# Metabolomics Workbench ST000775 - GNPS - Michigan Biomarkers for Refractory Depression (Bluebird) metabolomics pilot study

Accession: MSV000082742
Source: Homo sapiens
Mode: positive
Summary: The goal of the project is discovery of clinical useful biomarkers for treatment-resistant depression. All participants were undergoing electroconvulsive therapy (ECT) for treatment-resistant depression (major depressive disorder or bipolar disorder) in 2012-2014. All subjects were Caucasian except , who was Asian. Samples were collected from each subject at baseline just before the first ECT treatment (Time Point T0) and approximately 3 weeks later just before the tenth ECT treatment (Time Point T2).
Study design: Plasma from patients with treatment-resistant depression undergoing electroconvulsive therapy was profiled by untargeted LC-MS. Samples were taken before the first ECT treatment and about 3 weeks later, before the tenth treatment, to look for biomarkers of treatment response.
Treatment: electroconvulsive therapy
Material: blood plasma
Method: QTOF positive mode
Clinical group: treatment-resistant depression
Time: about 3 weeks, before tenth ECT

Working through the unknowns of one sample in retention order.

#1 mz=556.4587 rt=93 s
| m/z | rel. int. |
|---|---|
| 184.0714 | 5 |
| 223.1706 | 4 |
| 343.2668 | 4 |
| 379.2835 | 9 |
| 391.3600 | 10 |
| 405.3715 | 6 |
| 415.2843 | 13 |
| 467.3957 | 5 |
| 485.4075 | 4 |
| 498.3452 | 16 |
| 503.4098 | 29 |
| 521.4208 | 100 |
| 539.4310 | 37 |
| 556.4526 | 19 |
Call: Best ion formula, uncertain: C32H62NO6+. Confidence 0.59.
Peak assignments: m/z 556.4526 precursor | m/z 539.4310 C32H59O6+ loss of NH3 | m/z 521.4208 C32H57O5+ loss of H2O + NH3 | m/z 503.4098 C32H55O4+ loss of 2 H2O + NH3 | m/z 405.3715 C27H49O2+ | m/z 391.3600 C26H47O2+ | m/z 223.1706 C14H23O2+
Ranked candidates for C32H58O6 [M+NH4]+: 13,20-dioxodotriacontanedioic acid, O=C(O)CCCCCCCCCCCC(=O)CCCCCCC(=O)CCCCCCCCCCCC(=O)O: 0.34 | none of these: 0.66

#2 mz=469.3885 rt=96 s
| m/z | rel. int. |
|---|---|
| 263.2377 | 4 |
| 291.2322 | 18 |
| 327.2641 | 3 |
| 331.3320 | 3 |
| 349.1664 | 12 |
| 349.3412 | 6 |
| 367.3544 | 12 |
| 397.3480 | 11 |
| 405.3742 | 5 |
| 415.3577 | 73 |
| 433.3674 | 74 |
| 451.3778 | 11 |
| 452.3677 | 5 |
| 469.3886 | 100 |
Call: Ion C28H53O5+, likely [M+H]+ of C28H52O5; structure open. Confidence 0.87.
Peak assignments: m/z 469.3886 precursor | m/z 451.3778 C28H51O4+ loss of H2O | m/z 433.3674 C28H49O3+ loss of 2 H2O | m/z 415.3577 C28H47O2+ loss of 3 H2O | m/z 405.3742 C27H49O2+ loss of CH2O2 + H2O | m/z 397.3480 C28H45O+ loss of H8O4 | m/z 263.2377 C18H31O+

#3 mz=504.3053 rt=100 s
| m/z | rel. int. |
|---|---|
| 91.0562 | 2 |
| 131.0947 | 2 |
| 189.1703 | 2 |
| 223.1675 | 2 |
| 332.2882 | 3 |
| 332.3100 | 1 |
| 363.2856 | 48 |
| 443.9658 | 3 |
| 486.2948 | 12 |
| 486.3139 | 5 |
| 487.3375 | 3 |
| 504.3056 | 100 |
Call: Precursor loses H2O to 486.2948, C2H8NO4P to 363.2856.

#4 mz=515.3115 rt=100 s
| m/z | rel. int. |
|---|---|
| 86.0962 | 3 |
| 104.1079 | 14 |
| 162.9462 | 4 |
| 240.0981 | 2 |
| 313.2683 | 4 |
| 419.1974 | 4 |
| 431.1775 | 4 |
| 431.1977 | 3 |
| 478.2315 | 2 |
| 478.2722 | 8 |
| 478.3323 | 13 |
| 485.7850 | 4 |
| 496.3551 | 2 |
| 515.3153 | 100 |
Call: Fragments with one fitting formula: 104.1079 C5H14NO+, 86.0962 C5H12N+. Commonly read as 104.1079 (choline), 86.0962 (leucine or isoleucine immonium), though other structures fit.

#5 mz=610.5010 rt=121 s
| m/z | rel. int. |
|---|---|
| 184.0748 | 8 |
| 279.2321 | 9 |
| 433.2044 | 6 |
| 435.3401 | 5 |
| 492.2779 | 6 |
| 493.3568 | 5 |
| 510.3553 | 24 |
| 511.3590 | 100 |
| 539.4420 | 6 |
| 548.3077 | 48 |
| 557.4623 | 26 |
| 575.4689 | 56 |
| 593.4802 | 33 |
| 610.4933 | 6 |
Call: Best ion formula, uncertain: C36H68NO6+. A better scan would help confirm this. Some main peaks are unassigned, so the spectrum may be mixed.

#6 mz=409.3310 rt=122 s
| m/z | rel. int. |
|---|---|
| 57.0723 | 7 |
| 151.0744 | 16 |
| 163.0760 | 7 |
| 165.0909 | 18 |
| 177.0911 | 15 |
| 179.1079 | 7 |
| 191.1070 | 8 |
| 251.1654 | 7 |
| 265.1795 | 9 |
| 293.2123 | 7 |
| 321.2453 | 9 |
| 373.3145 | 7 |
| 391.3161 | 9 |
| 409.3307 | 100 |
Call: No annotation.

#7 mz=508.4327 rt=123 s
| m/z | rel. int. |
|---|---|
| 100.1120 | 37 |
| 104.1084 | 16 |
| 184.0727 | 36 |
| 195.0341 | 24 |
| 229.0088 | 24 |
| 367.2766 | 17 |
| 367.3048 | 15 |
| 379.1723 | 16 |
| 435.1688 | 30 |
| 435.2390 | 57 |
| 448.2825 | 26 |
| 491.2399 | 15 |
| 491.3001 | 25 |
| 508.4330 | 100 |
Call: Fragments with one fitting formula: 104.1084 C5H14NO+, 100.1120 C6H14N+. Commonly read as 104.1084 (choline), though other structures fit.

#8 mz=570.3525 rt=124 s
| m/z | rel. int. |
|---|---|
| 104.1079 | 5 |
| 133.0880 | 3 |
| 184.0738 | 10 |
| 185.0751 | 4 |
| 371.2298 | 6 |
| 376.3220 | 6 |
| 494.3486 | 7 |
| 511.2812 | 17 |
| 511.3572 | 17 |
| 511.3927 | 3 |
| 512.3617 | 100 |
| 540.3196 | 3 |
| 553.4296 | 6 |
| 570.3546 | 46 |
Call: A weak lead: LPC 20:2, C28H54NO7P, [M+Na]+. Confidence 0.54.
Peak assignments: m/z 570.3546 precursor | m/z 511.2812 C25H45NaO7P+ loss of C3H9N | m/z 104.1079 C5H14NO+

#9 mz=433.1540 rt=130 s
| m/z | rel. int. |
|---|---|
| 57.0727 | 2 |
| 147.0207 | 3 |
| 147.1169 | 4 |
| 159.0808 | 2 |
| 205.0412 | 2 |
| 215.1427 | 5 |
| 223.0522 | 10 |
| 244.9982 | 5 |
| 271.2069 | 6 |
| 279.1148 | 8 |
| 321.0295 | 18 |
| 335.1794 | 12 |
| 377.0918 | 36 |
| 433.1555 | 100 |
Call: Precursor loses C4H8 to 377.0918, H3PO4 to 335.1794. Fragments with one fitting formula: 147.1169 C11H15+.

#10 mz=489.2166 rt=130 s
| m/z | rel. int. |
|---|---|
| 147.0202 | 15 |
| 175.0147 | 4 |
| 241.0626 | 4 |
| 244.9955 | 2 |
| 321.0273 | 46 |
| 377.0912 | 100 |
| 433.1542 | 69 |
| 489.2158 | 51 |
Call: Best ion formula, uncertain: C23H39O7P2+. Another ion of the same compound would help confirm this. Confidence 0.79.
Peak assignments: m/z 489.2158 precursor | m/z 433.1542 C19H31O7P2+ loss of C4H8 | m/z 377.0912 C15H23O7P2+ | m/z 321.0273 C11H15O7P2+ | m/z 175.0147 C6H8O4P+ | m/z 147.0202 C5H8O3P+

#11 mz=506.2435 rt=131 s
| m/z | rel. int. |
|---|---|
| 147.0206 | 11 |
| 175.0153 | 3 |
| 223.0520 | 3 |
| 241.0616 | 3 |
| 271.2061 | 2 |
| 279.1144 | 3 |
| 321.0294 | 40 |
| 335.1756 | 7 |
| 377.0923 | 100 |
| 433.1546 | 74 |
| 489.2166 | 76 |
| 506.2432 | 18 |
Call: Ion C23H42NO7P2+, likely [M+NH4]+ of C23H38O7P2; structure open. Confidence 0.81.
Peak assignments: m/z 506.2432 precursor | m/z 489.2166 C23H39O7P2+ loss of NH3 | m/z 433.1546 C19H31O7P2+ loss of C4H11N | m/z 377.0923 C15H23O7P2+ | m/z 321.0294 C11H15O7P2+ | m/z 147.0206 C5H8O3P+
Ranked candidates for C23H38O7P2 [M+NH4]+: CC(C)(C)c1cc(C(C)(C)C)c(OP2OCC3(CO2)COP(=O)(O)OC3)c(C(C)(C)C)c1 (in silico): 0.18 | none of these: 0.82

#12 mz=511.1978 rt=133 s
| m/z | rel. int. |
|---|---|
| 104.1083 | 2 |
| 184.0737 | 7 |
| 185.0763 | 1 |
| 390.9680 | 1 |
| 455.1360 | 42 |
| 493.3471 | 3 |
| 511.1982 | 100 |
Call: Ion C23H38NaO7P2+, likely [M+Na]+ of C23H38O7P2; structure open. Another ion of the same compound would help confirm this. Confidence 0.76.
Peak assignments: m/z 511.1982 precursor | m/z 455.1360 C19H30NaO7P2+ loss of C4H8 | m/z 184.0737 C9H12O4+•

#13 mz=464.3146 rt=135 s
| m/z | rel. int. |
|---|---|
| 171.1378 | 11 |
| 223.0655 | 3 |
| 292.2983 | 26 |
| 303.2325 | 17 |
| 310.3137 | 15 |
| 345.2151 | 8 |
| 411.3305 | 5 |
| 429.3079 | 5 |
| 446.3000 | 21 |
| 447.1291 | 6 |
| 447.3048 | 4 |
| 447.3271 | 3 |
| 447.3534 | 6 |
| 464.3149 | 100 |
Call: Best ion formula, uncertain: C23H47NO6P+. A better scan would help confirm this.

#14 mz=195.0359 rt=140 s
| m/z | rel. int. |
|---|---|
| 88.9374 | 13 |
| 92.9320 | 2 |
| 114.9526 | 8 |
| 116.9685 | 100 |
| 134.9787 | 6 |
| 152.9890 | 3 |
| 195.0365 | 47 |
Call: Likely inorganic or metal-containing ion. Confidence 0.80.

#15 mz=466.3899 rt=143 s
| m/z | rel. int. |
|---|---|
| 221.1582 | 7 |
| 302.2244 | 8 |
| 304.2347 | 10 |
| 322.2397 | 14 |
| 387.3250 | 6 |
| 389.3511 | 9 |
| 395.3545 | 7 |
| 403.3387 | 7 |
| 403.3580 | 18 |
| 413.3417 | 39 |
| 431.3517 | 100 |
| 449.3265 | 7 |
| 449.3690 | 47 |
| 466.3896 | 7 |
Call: Best ion formula, uncertain: C28H52NO4+. Confidence 0.84.
Peak assignments: m/z 466.3896 precursor | m/z 431.3517 C28H47O3+ loss of H2O + NH3 | m/z 413.3417 C28H45O2+ loss of 2 H2O + NH3 | m/z 403.3580 C27H47O2+ loss of CH5NO2 | m/z 395.3545 C25H47O3+ loss of C3H5NO | m/z 387.3250 C26H43O2+ loss of C2H9NO2 | m/z 322.2397 C19H32NO3+
Ranked candidates for C28H48O4 [M+NH4]+: CC(C)CCCC(C)C1CCC2C(CC(=O)O)C(C3(C)CCC(O)CC3=O)CCC2(C)C1: 0.23 | none of these: 0.77

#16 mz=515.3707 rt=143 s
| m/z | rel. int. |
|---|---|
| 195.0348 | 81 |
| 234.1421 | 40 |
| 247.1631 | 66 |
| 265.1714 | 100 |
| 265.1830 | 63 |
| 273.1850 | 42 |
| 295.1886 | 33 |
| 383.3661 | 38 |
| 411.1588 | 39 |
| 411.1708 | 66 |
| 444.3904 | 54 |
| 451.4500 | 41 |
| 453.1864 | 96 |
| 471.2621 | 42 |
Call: Best ion formula, uncertain: C30H52NaO5+. A better scan would help confirm this.

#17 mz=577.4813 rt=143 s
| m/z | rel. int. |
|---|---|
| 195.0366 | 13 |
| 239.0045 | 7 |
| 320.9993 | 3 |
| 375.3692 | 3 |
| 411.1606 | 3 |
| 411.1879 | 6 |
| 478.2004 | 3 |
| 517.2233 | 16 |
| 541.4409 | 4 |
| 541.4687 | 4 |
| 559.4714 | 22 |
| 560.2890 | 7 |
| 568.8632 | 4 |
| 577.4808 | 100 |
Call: Best ion formula, uncertain: C36H65O5+.

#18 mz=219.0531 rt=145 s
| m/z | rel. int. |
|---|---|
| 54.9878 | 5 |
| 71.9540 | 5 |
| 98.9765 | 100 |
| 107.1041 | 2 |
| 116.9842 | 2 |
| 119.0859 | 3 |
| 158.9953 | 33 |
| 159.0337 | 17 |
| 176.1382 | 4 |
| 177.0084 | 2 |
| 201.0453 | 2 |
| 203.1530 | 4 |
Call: Likely metal adduct ion. Confidence 0.60.

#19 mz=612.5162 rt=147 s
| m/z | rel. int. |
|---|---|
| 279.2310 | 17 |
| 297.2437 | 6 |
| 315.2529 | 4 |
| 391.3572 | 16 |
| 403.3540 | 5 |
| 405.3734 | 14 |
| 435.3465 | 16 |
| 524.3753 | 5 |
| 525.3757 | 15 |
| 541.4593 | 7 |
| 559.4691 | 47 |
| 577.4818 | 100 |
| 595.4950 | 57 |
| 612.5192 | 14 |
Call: Ion C36H70NO6+, likely [M+NH4]+ of C36H66O6; structure open. Confidence 0.86.
Peak assignments: m/z 612.5192 precursor | m/z 595.4950 C36H67O6+ loss of NH3 | m/z 577.4818 C36H65O5+ loss of H2O + NH3 | m/z 541.4593 C36H61O3+ loss of H9NO3 | m/z 405.3734 C27H49O2+ | m/z 391.3572 C26H47O2+ | m/z 315.2529 C18H35O4+ | m/z 297.2437 C18H33O3+ | m/z 279.2310 C18H31O2+

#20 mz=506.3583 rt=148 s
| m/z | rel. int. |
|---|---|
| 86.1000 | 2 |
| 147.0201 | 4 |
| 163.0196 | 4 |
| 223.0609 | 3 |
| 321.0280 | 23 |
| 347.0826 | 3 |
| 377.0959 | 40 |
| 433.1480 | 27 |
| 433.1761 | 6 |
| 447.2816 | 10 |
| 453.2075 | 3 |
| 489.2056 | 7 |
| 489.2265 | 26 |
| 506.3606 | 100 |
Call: Ion formula C26H53NO6P+; adduct and structure open. Another ion of the same compound would help confirm this. Some main peaks are unassigned, so the spectrum may be mixed.

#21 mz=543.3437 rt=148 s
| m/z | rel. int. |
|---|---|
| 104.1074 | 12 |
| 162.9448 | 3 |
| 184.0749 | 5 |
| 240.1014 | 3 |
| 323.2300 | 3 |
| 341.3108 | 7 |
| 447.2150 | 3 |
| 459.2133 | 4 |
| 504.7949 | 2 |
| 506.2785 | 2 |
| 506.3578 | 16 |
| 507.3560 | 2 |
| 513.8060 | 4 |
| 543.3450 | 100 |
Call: Fragments with one fitting formula: 104.1074 C5H14NO+. Commonly read as 104.1074 (choline), though other structures fit.

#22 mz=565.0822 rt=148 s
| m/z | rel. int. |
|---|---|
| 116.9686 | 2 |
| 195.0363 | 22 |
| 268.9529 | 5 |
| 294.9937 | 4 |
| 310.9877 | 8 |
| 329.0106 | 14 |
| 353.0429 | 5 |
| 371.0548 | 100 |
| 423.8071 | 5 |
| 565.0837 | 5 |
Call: Ranked ion formulas (unconfirmed): C16H27N2O16P2+ 0.30.

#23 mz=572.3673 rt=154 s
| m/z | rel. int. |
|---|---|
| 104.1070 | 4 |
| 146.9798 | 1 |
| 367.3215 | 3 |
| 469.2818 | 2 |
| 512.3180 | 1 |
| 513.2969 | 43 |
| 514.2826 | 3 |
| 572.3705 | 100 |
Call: Ion C28H56NNaO7P+, likely [M+Na]+ of C28H56NO7P; structure open. Likely class: Glycerophospholipids. Confidence 0.94.
Peak assignments: m/z 572.3705 precursor | m/z 513.2969 C25H47NaO7P+ loss of C3H9N | m/z 104.1070 C5H14NO+

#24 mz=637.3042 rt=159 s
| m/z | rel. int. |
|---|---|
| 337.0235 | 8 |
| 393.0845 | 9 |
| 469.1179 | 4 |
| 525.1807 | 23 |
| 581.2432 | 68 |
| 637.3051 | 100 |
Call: Best ion formula, uncertain: C33H51O8P2+. Another ion of the same compound would help confirm this. Confidence 0.76.
Peak assignments: m/z 637.3051 precursor | m/z 581.2432 C29H43O8P2+ loss of C4H8 | m/z 525.1807 C25H35O8P2+ | m/z 469.1179 C21H27O8P2+ | m/z 393.0845 C15H23O8P2+ | m/z 337.0235 C11H15O8P2+

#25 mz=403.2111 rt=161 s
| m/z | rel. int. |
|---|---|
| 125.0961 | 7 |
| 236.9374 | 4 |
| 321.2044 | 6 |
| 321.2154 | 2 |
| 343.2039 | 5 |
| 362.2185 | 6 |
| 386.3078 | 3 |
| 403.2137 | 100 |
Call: Best ion formula, uncertain: C23H31O6+.

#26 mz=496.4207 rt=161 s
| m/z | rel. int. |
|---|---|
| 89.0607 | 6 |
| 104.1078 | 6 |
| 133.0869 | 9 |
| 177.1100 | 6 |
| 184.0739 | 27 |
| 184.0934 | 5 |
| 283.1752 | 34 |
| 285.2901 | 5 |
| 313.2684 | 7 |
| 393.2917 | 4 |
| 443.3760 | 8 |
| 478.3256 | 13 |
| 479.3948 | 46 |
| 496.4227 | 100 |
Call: Precursor loses NH3 to 479.3948. Fragments with one fitting formula: 133.0869 C6H13O3+, 104.1078 C5H14NO+, 89.0607 C4H9O2+. Commonly read as 133.0869 (polyethylene glycol unit), though other structures fit.

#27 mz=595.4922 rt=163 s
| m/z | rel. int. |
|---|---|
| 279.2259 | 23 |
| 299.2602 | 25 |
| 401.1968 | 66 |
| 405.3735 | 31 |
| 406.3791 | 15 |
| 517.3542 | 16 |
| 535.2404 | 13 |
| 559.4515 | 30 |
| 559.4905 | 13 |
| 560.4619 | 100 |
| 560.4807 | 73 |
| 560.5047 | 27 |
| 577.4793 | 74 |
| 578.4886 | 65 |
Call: Ion C36H67O6+, likely [M+H]+ of C36H66O6; structure open.

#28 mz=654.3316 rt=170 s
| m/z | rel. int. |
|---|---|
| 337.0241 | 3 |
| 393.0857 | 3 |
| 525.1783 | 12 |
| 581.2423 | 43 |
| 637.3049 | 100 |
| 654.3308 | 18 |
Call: Best ion formula, uncertain: C33H54NO8P2+. Confidence 0.51.
Peak assignments: m/z 654.3308 precursor | m/z 637.3049 C33H51O8P2+ loss of NH3 | m/z 581.2423 C29H43O8P2+ loss of C4H11N | m/z 525.1783 C25H35O8P2+
Ranked candidates for C33H50O8P2 [M+NH4]+: CC(C)(C)c1ccc(OP2(=O)OCC3(CO2)COP(=O)(Oc2ccc(C(C)(C)C)cc2C(C)(C)C)OC3)c(C(C)(C)C)c1: 0.38 | none of these: 0.62

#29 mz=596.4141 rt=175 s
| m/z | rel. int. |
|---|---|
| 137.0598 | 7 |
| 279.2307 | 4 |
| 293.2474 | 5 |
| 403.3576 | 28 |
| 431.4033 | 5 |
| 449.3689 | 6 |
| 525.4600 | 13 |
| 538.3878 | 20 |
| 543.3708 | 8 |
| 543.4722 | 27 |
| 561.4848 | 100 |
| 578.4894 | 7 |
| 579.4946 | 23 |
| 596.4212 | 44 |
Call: Best ion formula, uncertain: C33H58NO8+. Some main peaks are unassigned, so the spectrum may be mixed.
